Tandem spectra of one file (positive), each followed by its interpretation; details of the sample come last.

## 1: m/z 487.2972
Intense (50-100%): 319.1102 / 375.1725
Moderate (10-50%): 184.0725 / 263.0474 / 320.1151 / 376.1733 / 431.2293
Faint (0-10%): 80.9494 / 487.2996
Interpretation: Peaks explained: 375.1725 C21H28O4P+, 319.1102 C17H20O4P+, 263.0474 C13H12O4P+. Tentatively CC(C)(C)c1cc2c(c(C(C)(C)C)c1)OP(=O)(O)Oc1c(cc(C(C)(C)C)cc1C(C)(C)C)C2 (C29H43O4P, [M+H]+). Likely class: Organic phosphoric acids and derivatives. RT = 8.3 min.
Candidates for C29H43O4P [M+H]+, with the chance of each: CC(C)(C)c1cc2c(c(C(C)(C)C)c1)OP(=O)(O)Oc1c(cc(C(C)(C)C)cc1C(C)(C)C)C2 0.53; CC(C)(C)c1ccc2c(C(C)(C)C)c1Cc1c(C(C)(C)C)ccc(c1C(C)(C)C)OP(=O)(O)O2 0.04; COP1(=O)Oc2c(cc(C(C)(C)C)cc2C(C)(C)C)-c2cc(C(C)(C)C)cc(C(C)(C)C)c2O1 0.04; CC(C)(C)c1cc2c(c(C(C)(C)C)c1)Cc1c(cc(C(C)(C)C)cc1C(C)(C)C)OP(=O)(O)O2 0.04; not listed 0.35

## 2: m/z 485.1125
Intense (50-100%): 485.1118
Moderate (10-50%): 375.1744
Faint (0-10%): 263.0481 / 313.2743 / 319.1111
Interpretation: Composition C23H21F3N2NaO3S+; not identified further. Another ion of the same compound would help confirm this. RT = 8.4 min

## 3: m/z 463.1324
Intense (50-100%): 223.0638 / 225.0435 / 281.0524 / 299.0621
Moderate (10-50%): 207.0315 / 224.0659 / 226.0435 / 265.0209 / 266.9994 / 282.0511 / 283.0519 / 300.0626 / 301.0633
Faint (0-10%): 149.0439 / 208.0333 / 283.0269 / 355.0686 / 356.0694
Interpretation: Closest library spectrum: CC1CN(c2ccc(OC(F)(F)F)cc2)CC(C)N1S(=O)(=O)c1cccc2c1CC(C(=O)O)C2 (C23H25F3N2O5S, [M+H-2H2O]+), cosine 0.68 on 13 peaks; too weak to name it. Formula: undetermined. RT = 8.4 min

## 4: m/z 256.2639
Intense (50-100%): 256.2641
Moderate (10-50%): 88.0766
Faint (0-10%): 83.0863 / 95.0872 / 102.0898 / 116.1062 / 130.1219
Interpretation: Composition C16H34NO+; not identified further. A better scan would help confirm this. RT = 8.4 min

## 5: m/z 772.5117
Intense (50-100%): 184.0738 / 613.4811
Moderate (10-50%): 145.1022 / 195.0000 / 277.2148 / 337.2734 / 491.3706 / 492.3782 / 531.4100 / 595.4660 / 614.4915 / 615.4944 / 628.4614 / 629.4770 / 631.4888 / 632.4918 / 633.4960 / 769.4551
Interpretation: Best ion formula, uncertain: C41H75NO10P+. A better scan would help confirm this. RT = 8.8 min

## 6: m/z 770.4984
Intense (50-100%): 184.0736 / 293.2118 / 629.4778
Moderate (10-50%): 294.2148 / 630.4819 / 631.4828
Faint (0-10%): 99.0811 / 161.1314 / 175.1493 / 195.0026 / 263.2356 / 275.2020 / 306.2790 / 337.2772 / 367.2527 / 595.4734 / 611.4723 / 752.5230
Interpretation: Fragments: 293.2118 C18H29O3+, 275.2020 C18H27O2+, 184.0736 C5H15NO4P+. Best ion formula, uncertain: C41H73NO10P+. RT = 8.9 min

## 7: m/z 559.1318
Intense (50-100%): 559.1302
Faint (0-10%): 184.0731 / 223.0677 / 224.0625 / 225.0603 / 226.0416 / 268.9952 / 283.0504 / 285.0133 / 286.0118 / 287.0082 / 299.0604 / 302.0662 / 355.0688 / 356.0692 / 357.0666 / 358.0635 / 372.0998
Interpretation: Likely siloxane background ion. A better scan would help confirm this. RT = 9.1 min

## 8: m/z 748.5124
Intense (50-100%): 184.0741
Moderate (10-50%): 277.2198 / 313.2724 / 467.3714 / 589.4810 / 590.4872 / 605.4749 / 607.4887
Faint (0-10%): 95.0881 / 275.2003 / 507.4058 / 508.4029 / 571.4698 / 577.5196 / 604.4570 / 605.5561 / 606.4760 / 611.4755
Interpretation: Fragment formulas: 604.4570 C36H62NO6+, 507.4058 C31H55O5+, 275.2003 C18H27O2+, 184.0741 C5H15NO4P+. Best ion formula, uncertain: C39H75NO10P+. RT = 9.1 min

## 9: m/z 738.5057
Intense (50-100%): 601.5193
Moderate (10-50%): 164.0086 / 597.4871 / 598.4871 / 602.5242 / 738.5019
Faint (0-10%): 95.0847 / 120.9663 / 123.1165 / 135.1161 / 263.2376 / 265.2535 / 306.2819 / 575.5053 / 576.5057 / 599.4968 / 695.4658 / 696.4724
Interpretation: Fragments: 601.5193 C37H70NaO4+, 575.5053 C37H67O4+, 164.0086 C2H8NNaO4P+. Ion C39H74NNaO8P+, likely [M+Na]+ of C39H74NO8P; structure open. Likely class: Glycerophospholipids. RT = 9.2 min

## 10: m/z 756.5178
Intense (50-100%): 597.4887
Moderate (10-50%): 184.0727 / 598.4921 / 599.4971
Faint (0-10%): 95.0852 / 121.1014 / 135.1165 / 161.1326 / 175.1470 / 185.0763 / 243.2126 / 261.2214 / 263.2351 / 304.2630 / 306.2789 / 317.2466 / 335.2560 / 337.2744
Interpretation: Best ion formula, uncertain: C41H75NO9P+. RT = 9.2 min

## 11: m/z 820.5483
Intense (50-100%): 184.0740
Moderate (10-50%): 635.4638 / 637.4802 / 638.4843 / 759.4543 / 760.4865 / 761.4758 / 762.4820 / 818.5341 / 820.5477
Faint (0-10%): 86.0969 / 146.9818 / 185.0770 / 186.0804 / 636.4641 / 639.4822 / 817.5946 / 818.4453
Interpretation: Assigned ions: 761.4758 C41H71NaO9P+, 146.9818 C2H5NaO4P+. Best ion formula, uncertain: C44H80NNaO9P+. RT = 9.4 min

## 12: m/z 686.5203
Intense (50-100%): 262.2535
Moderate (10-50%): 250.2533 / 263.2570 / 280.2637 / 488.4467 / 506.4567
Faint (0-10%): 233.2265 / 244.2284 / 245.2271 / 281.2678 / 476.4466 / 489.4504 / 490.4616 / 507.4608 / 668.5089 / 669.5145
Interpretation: Fragment formulas: 506.4567 C32H60NO3+, 488.4467 C32H58NO2+, 262.2535 C18H32N+, 250.2533 C17H32N+. A weak lead: HexCer 32:2;O3, C38H71NO9, [M+H]+. RT = 9.5 min

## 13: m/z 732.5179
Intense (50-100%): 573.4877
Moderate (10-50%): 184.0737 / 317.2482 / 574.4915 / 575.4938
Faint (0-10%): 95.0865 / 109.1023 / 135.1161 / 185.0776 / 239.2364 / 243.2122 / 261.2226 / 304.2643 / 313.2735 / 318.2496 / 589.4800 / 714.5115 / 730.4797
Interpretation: Fragment formulas: 573.4877 C37H65O4+, 317.2482 C21H33O2+, 261.2226 C18H29O+, 184.0737 C5H15NO4P+. Best ion formula, uncertain: C39H75NO9P+. RT = 9.5 min

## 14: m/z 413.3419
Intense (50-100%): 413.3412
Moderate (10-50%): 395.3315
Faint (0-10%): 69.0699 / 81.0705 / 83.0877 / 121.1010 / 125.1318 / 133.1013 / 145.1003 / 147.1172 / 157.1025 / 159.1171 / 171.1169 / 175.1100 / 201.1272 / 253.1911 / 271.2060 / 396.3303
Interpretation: Assigned ions: 395.3315 C28H43O+, 69.0699 C5H9+. Ion C28H45O2+, likely [M+H]+ of C28H44O2; structure open. Likely class: Steroids and steroid derivatives. RT = 9.6 min

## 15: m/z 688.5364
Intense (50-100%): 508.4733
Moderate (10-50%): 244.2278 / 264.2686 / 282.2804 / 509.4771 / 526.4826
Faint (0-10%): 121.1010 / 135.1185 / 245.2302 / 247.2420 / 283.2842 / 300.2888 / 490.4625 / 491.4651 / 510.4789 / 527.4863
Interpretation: Fragments: 508.4733 C32H62NO3+, 282.2804 C18H36NO+. A weak lead: HexCer 32:1;O3, C38H73NO9, [M+H]+. RT = 9.6 min

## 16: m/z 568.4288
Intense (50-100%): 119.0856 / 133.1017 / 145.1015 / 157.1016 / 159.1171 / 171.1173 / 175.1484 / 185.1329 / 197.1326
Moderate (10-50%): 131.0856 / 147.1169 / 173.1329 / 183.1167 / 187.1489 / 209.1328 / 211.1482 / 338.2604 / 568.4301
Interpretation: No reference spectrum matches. Formula candidates: C36H59NO2P+, score 0.13. By mass alone: 171.1173 C13H15+, 159.1171 C12H15+, 157.1016 C12H13+, 145.1015 C11H13+, 119.0856 C9H11+. RT = 9.7 min

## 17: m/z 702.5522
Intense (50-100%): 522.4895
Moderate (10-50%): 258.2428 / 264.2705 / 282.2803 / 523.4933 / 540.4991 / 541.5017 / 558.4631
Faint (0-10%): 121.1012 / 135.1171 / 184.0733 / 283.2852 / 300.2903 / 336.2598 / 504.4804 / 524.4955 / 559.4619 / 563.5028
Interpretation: Assigned ions: 563.5028 C36H67O4+, 540.4991 C33H66NO4+, 522.4895 C33H64NO3+, 504.4804 C33H62NO2+, 282.2803 C18H36NO+, 258.2428 C15H32NO2+. A weak lead: HexCer 33:1;O3, C39H75NO9, [M+H]+. RT = 9.9 min

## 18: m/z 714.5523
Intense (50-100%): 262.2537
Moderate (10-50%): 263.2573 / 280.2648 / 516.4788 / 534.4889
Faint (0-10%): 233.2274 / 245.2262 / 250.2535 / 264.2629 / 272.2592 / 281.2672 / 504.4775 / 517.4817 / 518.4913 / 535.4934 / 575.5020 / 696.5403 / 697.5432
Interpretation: Main product ions: 516.4788 C34H62NO2+, 262.2537 C18H32N+. A weak lead: HexCer 34:2;O3, C40H75NO9, [M+H]+. RT = 9.9 min

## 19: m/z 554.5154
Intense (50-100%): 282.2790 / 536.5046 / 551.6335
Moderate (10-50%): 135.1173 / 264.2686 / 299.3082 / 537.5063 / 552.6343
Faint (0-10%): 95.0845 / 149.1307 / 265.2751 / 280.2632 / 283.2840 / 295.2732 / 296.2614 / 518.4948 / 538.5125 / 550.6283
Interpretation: Main product ions: 536.5046 C34H66NO3+, 518.4948 C34H64NO2+, 282.2790 C18H36NO+, 280.2632 C18H34NO+, 264.2686 C18H34N+, 135.1173 C10H15+. Composition C34H68NO4+; not identified further. RT = 10.2 min

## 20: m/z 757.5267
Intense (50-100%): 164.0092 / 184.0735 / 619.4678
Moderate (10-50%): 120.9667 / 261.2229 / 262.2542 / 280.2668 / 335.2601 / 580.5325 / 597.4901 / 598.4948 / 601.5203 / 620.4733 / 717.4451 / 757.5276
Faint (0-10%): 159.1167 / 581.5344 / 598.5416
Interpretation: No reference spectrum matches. Formula: undetermined. By mass alone: 159.1167 C12H15+. RT = 10.2 min

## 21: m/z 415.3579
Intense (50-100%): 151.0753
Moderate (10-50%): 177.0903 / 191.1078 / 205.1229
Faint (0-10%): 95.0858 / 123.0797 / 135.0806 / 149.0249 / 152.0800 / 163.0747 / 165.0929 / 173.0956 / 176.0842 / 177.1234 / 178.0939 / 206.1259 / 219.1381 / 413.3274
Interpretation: Peaks explained: 205.1229 C13H17O2+, 191.1078 C12H15O2+, 151.0753 C9H11O2+. Best ion formula, uncertain: C28H47O2+. Likely class: Prenol lipids. RT = 10.3 min.
Candidates for C28H46O2 [M+H]+, with the chance of each: CC(C)=CCCC(C)CCCC(C)CCCC1(C)CCc2cc(O)c(C)c(C)c2O1 0.28; CC(C)=CCCC(C)CCCC(C)CCCC1(C)CCc2c(C)c(O)cc(C)c2O1 0.13; not listed 0.59

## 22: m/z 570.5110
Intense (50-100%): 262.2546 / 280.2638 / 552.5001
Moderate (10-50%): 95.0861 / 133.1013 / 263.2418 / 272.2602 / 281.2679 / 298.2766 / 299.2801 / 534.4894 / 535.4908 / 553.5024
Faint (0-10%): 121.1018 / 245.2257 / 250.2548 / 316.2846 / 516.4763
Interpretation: Fragment formulas: 552.5001 C34H66NO4+, 534.4894 C34H64NO3+, 280.2638 C18H34NO+. Ion C34H68NO5+, likely [M+H]+ of C34H67NO5; structure open. RT = 10.4 min

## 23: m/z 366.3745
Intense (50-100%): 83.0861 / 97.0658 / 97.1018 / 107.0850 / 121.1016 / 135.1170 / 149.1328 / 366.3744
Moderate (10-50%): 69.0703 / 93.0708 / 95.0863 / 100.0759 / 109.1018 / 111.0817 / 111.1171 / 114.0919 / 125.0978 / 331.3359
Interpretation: Main product ions: 135.1170 C10H15+, 97.1018 C7H13+, 97.0658 C6H9O+, 83.0861 C6H11+. A weak lead: FA 24:1 amide, C24H47NO, [M+H]+. RT = 10.4 min

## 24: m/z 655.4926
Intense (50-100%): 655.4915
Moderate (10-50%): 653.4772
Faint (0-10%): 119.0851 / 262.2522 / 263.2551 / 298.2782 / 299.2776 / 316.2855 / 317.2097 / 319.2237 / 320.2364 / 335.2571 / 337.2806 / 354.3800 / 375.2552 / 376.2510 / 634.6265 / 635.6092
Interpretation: Assigned ions: 335.2571 C19H36NaO3+, 317.2097 C18H30NaO3+, 119.0851 C9H11+. Best ion formula, uncertain: C39H68NaO6+. RT = 10.5 min

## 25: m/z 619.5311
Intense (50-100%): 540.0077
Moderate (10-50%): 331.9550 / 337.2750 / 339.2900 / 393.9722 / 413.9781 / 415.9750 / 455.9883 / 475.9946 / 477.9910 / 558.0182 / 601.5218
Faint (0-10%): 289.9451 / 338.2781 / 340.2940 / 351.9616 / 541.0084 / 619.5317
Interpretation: Best ion formula, uncertain: C39H71O5+. Some main peaks are unassigned, so the spectrum may be mixed. RT = 10.7 min

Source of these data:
Source given for the study: food metagenome
MS platform: maXis
Preparation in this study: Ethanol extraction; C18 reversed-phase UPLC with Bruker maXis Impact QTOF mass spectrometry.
Material: food
Extract: ethanol
Method: C18 RP-UPLC, Bruker maXis Impact QTOF
Study: ONR - Human Diet - QTOF
